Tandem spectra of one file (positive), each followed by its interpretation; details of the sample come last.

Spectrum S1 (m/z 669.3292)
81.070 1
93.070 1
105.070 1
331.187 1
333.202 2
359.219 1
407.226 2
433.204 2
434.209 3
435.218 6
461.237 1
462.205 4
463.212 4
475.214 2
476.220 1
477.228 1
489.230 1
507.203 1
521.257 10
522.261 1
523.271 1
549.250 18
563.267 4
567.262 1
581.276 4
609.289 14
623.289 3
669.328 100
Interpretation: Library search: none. No confident formula. Losses from the precursor: C2H6O to 623.289. By mass alone: 81.070 C6H9+. RT 825 s.

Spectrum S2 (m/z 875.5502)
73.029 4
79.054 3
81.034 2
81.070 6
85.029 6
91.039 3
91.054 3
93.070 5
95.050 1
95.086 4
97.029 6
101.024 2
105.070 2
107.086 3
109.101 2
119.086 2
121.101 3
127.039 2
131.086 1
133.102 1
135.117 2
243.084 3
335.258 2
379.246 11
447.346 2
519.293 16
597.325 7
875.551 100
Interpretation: Likely formula C47H80O13 ([M+Na]+, ion C47H80NaO13+). RT 826 s.
Peaks: 875.551 = C47H80NaO13+ (precursor) | 519.293 = C27H44NaO8+ | 379.246 = C20H36NaO5+ | 335.258 = C21H35O3+ | 243.084 = C9H16NaO6+ | 135.117 = C10H15+ | 133.102 = C10H13+ | 131.086 = C10H11+ | 127.039 = C6H7O3+ | 119.086 = C9H11+ | 109.101 = C8H13+ | 107.086 = C8H11+ | 105.070 = C8H9+ | 101.024 = C4H5O3+ | 97.029 = C5H5O2+ | 95.086 = C7H11+ | 95.050 = C6H7O+ | 93.070 = C7H9+ | 91.054 = C7H7+ | 91.039 = C3H7O3+ | 85.029 = C4H5O2+ | 81.070 = C6H9+ | 81.034 = C5H5O+ | 79.054 = C6H7+ | 73.029 = C3H5O2+

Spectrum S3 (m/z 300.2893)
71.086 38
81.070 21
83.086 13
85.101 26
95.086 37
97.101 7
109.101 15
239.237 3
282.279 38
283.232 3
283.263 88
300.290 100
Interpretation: Likely Palmitoylethanolamide, CCCCCCCCCCCCCCCC(=O)NCCO or a close isomer (C18H37NO2, [M+H]+). Class: Organonitrogen compounds. RT 826 s.
Peaks: 300.290 = C18H38NO2+ (precursor) | 283.263 = C18H35O2+ loss of NH3 | 282.279 = C18H36NO+ loss of H2O | 109.101 = C8H13+ loss of C10H25NO2 | 97.101 = C7H13+ | 95.086 = C7H11+ | 85.101 = C6H13+ | 83.086 = C6H11+ | 81.070 = C6H9+ | 71.086 = C5H11+
Possible structures for C18H37NO2 [M+H]+ (probability): Palmitoylethanolamide, CCCCCCCCCCCCCCCC(=O)NCCO 0.75 | 2-aminoethyl hexadecanoate, CCCCCCCCCCCCCCCC(=O)OCCN 0.04 | something else 0.21

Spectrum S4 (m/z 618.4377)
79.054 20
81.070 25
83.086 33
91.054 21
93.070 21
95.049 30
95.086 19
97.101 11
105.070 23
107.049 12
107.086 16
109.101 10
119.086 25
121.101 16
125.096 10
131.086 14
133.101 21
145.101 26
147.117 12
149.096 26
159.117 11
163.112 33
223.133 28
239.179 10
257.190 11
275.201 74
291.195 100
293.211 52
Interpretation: Likely formula C36H56O7 ([M+NH4]+, ion C36H60NO7+). RT 828 s.
Peaks: 293.211 = C18H29O3+ | 291.195 = C18H27O3+ | 275.201 = C18H27O2+ | 257.190 = C18H25O+ | 239.179 = C18H23+ | 223.133 = C13H19O3+ | 163.112 = C11H15O+ | 159.117 = C12H15+ | 149.096 = C10H13O+ | 147.117 = C11H15+ | 145.101 = C11H13+ | 133.101 = C10H13+ | 131.086 = C10H11+ | 125.096 = C8H13O+ | 119.086 = C9H11+ | 109.101 = C8H13+ | 107.086 = C8H11+ | 107.049 = C7H7O+ | 105.070 = C8H9+ | 97.101 = C7H13+ | 95.086 = C7H11+ | 95.049 = C6H7O+ | 93.070 = C7H9+ | 91.054 = C7H7+ | 83.086 = C6H11+ | 81.070 = C6H9+ | 79.054 = C6H7+

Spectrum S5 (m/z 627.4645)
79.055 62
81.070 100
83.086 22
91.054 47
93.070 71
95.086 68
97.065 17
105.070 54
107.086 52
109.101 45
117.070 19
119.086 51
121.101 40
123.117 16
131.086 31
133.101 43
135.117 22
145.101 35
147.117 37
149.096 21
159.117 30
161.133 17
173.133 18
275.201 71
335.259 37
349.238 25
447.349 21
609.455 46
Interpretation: Best ion formula, uncertain: C39H63O6+. RT 830 s.
Peaks: 447.349 = C28H47O4+ loss of C11H16O2 | 349.238 = C21H33O4+ | 335.259 = C21H35O3+ | 275.201 = C18H27O2+ | 173.133 = C13H17+ | 161.133 = C12H17+ | 159.117 = C12H15+ | 149.096 = C10H13O+ | 147.117 = C11H15+ | 145.101 = C11H13+ | 135.117 = C10H15+ | 133.101 = C10H13+ | 131.086 = C10H11+ | 123.117 = C9H15+ | 119.086 = C9H11+ | 117.070 = C9H9+ | 109.101 = C8H13+ | 107.086 = C8H11+ | 105.070 = C8H9+ | 97.065 = C6H9O+ | 95.086 = C7H11+ | 93.070 = C7H9+ | 91.054 = C7H7+ | 83.086 = C6H11+ | 81.070 = C6H9+ | 79.055 = C6H7+

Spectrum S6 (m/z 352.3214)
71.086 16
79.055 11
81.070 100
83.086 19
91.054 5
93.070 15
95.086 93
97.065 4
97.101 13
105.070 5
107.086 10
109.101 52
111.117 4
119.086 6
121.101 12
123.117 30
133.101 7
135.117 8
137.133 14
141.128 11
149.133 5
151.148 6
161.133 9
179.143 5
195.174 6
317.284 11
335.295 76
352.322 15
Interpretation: A weak lead: FA 22:3, C22H38O2, [M+NH4]+. RT 831 s.
Peaks: 352.322 = C22H42NO2+ (precursor) | 335.295 = C22H39O2+ loss of NH3 | 317.284 = C22H37O+ loss of H2O + NH3 | 195.174 = C13H23O+ loss of C9H19NO | 179.143 = C12H19O+ loss of C10H23NO | 161.133 = C12H17+ loss of C10H25NO2 | 151.148 = C11H19+ | 149.133 = C11H17+ | 141.128 = C9H17O+ | 137.133 = C10H17+ | 135.117 = C10H15+ | 133.101 = C10H13+ | 123.117 = C9H15+ | 119.086 = C9H11+ | 111.117 = C8H15+ | 109.101 = C8H13+ | 107.086 = C8H11+ | 105.070 = C8H9+ | 97.101 = C7H13+ | 97.065 = C6H9O+ | 95.086 = C7H11+ | 93.070 = C7H9+ | 91.054 = C7H7+ | 83.086 = C6H11+ | 81.070 = C6H9+ | 79.055 = C6H7+ | 71.086 = C5H11+

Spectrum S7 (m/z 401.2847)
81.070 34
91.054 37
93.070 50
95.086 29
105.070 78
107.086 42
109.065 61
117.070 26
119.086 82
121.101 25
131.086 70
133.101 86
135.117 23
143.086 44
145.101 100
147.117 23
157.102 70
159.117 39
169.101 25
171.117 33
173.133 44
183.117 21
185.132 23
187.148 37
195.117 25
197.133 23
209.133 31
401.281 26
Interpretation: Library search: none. Ranked ion formulas (unconfirmed): C29H37O+ (100% of fragment height). Under C29H37O+: fragments: 209.133 C16H17+, 197.133 C15H17+, 195.117 C15H15+, 187.148 C14H19+, 185.132 C14H17+, 183.117 C14H15+, 173.133 C13H17+, 171.117 C13H15+, 169.101 C13H13+, 159.117 C12H15+, 157.102 C12H13+, 147.117 C11H15+, 145.101 C11H13+, 143.086 C11H11+, 135.117 C10H15+, 133.101 C10H13+, 131.086 C10H11+, 119.086 C9H11+, 117.070 C9H9+, 109.065 C7H9O+, 107.086 C8H11+, 105.070 C8H9+, 95.086 C7H11+, 93.070 C7H9+, 91.054 C7H7+, 81.070 C6H9+. RT 831 s.

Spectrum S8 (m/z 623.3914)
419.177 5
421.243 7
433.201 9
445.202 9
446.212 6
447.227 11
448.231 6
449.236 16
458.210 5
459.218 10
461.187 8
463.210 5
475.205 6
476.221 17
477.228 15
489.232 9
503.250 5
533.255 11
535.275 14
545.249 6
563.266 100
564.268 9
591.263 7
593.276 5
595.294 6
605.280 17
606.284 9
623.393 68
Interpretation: Best ion formula, uncertain: C36H56NaO7+. Another ion of the same compound would help confirm this. RT 832 s.

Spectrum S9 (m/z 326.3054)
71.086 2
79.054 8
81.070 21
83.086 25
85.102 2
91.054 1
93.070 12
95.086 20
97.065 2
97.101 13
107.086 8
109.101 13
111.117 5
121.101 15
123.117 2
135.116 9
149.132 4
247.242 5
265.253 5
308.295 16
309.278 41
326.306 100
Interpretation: A weak lead: NAE 18:1, C20H39NO2, [M+H]+. RT 834 s.
Peaks: 326.306 = C20H40NO2+ (precursor) | 309.278 = C20H37O2+ loss of NH3 | 308.295 = C20H38NO+ loss of H2O | 265.253 = C18H33O+ loss of C2H7NO | 247.242 = C18H31+ loss of C2H9NO2 | 149.132 = C11H17+ loss of C9H23NO2 | 135.116 = C10H15+ loss of C10H25NO2 | 123.117 = C9H15+ | 111.117 = C8H15+ | 109.101 = C8H13+ | 107.086 = C8H11+ | 97.101 = C7H13+ | 97.065 = C6H9O+ | 95.086 = C7H11+ | 93.070 = C7H9+ | 85.102 = C6H13+ | 83.086 = C6H11+ | 81.070 = C6H9+ | 79.054 = C6H7+ | 71.086 = C5H11+

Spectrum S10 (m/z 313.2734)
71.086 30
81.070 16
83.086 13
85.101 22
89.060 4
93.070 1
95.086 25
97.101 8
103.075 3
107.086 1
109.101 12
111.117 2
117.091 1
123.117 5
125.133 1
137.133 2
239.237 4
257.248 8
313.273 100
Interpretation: Probably MG 16:0, C19H38O4, as [M+H-H2O]+. RT 835 s.
Peaks: 313.273 = C19H37O3+ (precursor) | 257.248 = C16H33O2+ loss of C3H4O | 239.237 = C16H31O+ loss of C3H6O2 | 137.133 = C10H17+ loss of C9H20O3 | 123.117 = C9H15+ loss of C10H22O3 | 117.091 = C6H13O2+ loss of C13H24O | 111.117 = C8H15+ | 109.101 = C8H13+ | 103.075 = C5H11O2+ | 97.101 = C7H13+ | 95.086 = C7H11+ | 93.070 = C7H9+ | 85.101 = C6H13+ | 83.086 = C6H11+ | 81.070 = C6H9+ | 71.086 = C5H11+

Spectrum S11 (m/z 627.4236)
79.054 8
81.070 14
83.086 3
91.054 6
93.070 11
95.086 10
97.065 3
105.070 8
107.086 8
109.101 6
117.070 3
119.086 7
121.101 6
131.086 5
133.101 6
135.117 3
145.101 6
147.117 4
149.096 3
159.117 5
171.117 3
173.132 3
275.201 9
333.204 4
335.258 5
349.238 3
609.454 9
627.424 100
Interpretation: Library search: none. Ranked ion formulas (unconfirmed): C36H60NaO7+ (94% of fragment height). By mass alone: 173.132 C13H17+, 171.117 C13H15+, 159.117 C12H15+, 149.096 C10H13O+, 147.117 C11H15+, 145.101 C11H13+, 135.117 C10H15+, 133.101 C10H13+, 131.086 C10H11+, 119.086 C9H11+, 117.070 C9H9+, 109.101 C8H13+, 107.086 C8H11+, 105.070 C8H9+, 97.065 C6H9O+, 95.086 C7H11+, 93.070 C7H9+, 91.054 C7H7+, 83.086 C6H11+, 81.070 C6H9+, 79.054 C6H7+. RT 837 s.

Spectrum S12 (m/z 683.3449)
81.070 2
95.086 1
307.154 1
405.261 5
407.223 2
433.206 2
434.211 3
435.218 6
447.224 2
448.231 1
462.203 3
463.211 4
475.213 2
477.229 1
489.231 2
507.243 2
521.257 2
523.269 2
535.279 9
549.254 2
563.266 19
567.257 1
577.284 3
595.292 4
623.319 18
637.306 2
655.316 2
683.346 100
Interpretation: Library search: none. No confident formula. By mass alone: 95.086 C7H11+, 81.070 C6H9+. RT 838 s.

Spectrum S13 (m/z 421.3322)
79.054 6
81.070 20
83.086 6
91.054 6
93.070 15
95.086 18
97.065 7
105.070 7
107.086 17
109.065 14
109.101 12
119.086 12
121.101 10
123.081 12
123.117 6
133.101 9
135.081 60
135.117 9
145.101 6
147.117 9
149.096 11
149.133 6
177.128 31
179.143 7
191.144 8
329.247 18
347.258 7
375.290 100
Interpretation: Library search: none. Ranked ion formulas (unconfirmed): C26H45O4+ (95% of fragment height). Under C26H45O4+: main product ions: 375.290 C24H39O3+, 347.258 C22H35O3+, 191.144 C13H19O+, 179.143 C12H19O+, 177.128 C12H17O+, 149.133 C11H17+, 149.096 C10H13O+, 147.117 C11H15+, 145.101 C11H13+, 135.117 C10H15+, 135.081 C9H11O+, 133.101 C10H13+, 123.117 C9H15+, 123.081 C8H11O+, 119.086 C9H11+, 109.101 C8H13+, 109.065 C7H9O+, 107.086 C8H11+, 105.070 C8H9+, 97.065 C6H9O+, 95.086 C7H11+, 93.070 C7H9+, 91.054 C7H7+, 83.086 C6H11+, 81.070 C6H9+, 79.054 C6H7+. Losses from the precursor: C2H6O to 375.290. RT 842 s.

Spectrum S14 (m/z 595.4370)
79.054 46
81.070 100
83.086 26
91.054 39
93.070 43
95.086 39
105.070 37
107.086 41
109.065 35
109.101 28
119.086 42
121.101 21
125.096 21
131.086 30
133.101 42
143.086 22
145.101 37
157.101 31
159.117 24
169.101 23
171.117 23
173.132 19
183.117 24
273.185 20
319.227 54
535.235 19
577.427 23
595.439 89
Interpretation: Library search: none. Ranked ion formulas (unconfirmed): C38H59O5+ (100% of fragment height). Under C38H59O5+: fragment formulas: 577.427 C38H57O4+, 319.227 C20H31O3+, 273.185 C18H25O2+, 183.117 C14H15+, 173.132 C13H17+, 171.117 C13H15+, 169.101 C13H13+, 159.117 C12H15+, 157.101 C12H13+, 145.101 C11H13+, 143.086 C11H11+, 133.101 C10H13+, 131.086 C10H11+, 125.096 C8H13O+, 119.086 C9H11+, 109.101 C8H13+, 109.065 C7H9O+, 107.086 C8H11+, 105.070 C8H9+, 95.086 C7H11+, 93.070 C7H9+, 91.054 C7H7+, 83.086 C6H11+, 81.070 C6H9+, 79.054 C6H7+. Losses from the precursor: H2O to 577.427. RT 842 s.

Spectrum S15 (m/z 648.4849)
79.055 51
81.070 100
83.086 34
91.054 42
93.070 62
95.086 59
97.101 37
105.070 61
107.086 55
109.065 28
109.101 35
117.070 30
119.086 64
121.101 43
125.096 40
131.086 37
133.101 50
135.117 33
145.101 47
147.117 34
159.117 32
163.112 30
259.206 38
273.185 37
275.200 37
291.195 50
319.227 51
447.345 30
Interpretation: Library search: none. Ranked ion formulas (unconfirmed): C38H66NO7+ (100% of fragment height). Under C38H66NO7+: peaks explained: 319.227 C20H31O3+, 291.195 C18H27O3+, 275.200 C18H27O2+, 273.185 C18H25O2+, 259.206 C18H27O+, 163.112 C11H15O+, 159.117 C12H15+, 147.117 C11H15+, 145.101 C11H13+, 135.117 C10H15+, 133.101 C10H13+, 131.086 C10H11+, 125.096 C8H13O+, 119.086 C9H11+, 117.070 C9H9+, 109.101 C8H13+, 109.065 C7H9O+, 107.086 C8H11+, 105.070 C8H9+, 97.101 C7H13+, 95.086 C7H11+, 93.070 C7H9+, 91.054 C7H7+, 83.086 C6H11+, 81.070 C6H9+, 79.055 C6H7+. RT 843 s.

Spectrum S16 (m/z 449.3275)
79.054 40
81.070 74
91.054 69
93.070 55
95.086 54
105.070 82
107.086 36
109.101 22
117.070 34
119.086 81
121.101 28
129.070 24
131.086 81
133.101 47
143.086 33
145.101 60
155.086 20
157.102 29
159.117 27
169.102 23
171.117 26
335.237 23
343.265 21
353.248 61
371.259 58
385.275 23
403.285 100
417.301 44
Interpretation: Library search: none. Ranked ion formulas (unconfirmed): C27H45O5+ (100% of fragment height); C28H41N4O+ (89% of fragment height). Under C27H45O5+: peaks explained: 417.301 C26H41O4+, 403.285 C25H39O4+, 385.275 C25H37O3+, 371.259 C24H35O3+, 353.248 C24H33O2+, 343.265 C23H35O2+, 335.237 C24H31O+, 171.117 C13H15+, 169.102 C13H13+, 159.117 C12H15+, 157.102 C12H13+, 155.086 C12H11+, 145.101 C11H13+, 143.086 C11H11+, 133.101 C10H13+, 131.086 C10H11+, 129.070 C10H9+, 119.086 C9H11+, 117.070 C9H9+, 109.101 C8H13+, 107.086 C8H11+, 105.070 C8H9+, 95.086 C7H11+, 93.070 C7H9+, 91.054 C7H7+, 81.070 C6H9+, 79.054 C6H7+. Losses from the precursor: CH4O to 417.301, C2H6O to 403.285. RT 846 s.

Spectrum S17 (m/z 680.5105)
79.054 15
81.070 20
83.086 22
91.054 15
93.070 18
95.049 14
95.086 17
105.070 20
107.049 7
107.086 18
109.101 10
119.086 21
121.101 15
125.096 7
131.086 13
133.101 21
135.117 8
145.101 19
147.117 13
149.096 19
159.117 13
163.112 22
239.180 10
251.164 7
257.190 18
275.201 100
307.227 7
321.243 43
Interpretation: Best ion formula, uncertain: C39H70NO8+. Another ion of the same compound would help confirm this. RT 847 s.
Peaks: 321.243 = C20H33O3+ | 307.227 = C19H31O3+ | 275.201 = C18H27O2+ | 257.190 = C18H25O+ | 251.164 = C15H23O3+ | 239.180 = C18H23+ | 163.112 = C11H15O+ | 159.117 = C12H15+ | 149.096 = C10H13O+ | 147.117 = C11H15+ | 145.101 = C11H13+ | 135.117 = C10H15+ | 133.101 = C10H13+ | 131.086 = C10H11+ | 125.096 = C8H13O+ | 119.086 = C9H11+ | 109.101 = C8H13+ | 107.086 = C8H11+ | 107.049 = C7H7O+ | 105.070 = C8H9+ | 95.086 = C7H11+ | 95.049 = C6H7O+ | 93.070 = C7H9+ | 91.054 = C7H7+ | 83.086 = C6H11+ | 81.070 = C6H9+ | 79.054 = C6H7+

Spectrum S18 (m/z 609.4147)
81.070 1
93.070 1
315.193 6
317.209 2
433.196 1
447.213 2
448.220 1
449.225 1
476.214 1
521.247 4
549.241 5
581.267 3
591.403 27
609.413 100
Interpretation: Likely formula C36H58O6 ([M+Na]+, ion C36H58NaO6+). RT 847 s.
Peaks: 609.413 = C36H58NaO6+ (precursor) | 591.403 = C36H56NaO5+ loss of H2O | 317.209 = C18H30NaO3+ | 315.193 = C18H28NaO3+

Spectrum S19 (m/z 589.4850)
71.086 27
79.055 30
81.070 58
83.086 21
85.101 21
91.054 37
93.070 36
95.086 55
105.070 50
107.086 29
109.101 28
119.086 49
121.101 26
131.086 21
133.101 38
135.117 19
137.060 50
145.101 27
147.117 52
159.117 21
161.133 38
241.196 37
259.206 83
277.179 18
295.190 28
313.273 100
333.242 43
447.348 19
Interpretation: Likely formula C37H64O5 ([M+H]+, ion C37H65O5+). This scan alone may not settle the call. RT 848 s.
Peaks: 447.348 = C28H47O4+ loss of C9H18O | 333.242 = C21H33O3+ | 313.273 = C19H37O3+ | 295.190 = C17H27O4+ | 277.179 = C17H25O3+ | 259.206 = C18H27O+ | 241.196 = C18H25+ | 161.133 = C12H17+ | 159.117 = C12H15+ | 147.117 = C11H15+ | 145.101 = C11H13+ | 137.060 = C8H9O2+ | 135.117 = C10H15+ | 133.101 = C10H13+ | 131.086 = C10H11+ | 119.086 = C9H11+ | 109.101 = C8H13+ | 107.086 = C8H11+ | 105.070 = C8H9+ | 95.086 = C7H11+ | 93.070 = C7H9+ | 91.054 = C7H7+ | 85.101 = C6H13+ | 83.086 = C6H11+ | 81.070 = C6H9+ | 79.055 = C6H7+ | 71.086 = C5H11+

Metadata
Study organism: Solanum lycopersicum
Acquired on: Q Exactive
Method: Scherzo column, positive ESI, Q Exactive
Extract: methanol-water (1:1)
Data set: Tomato Endophyte Positive Mode
Accession: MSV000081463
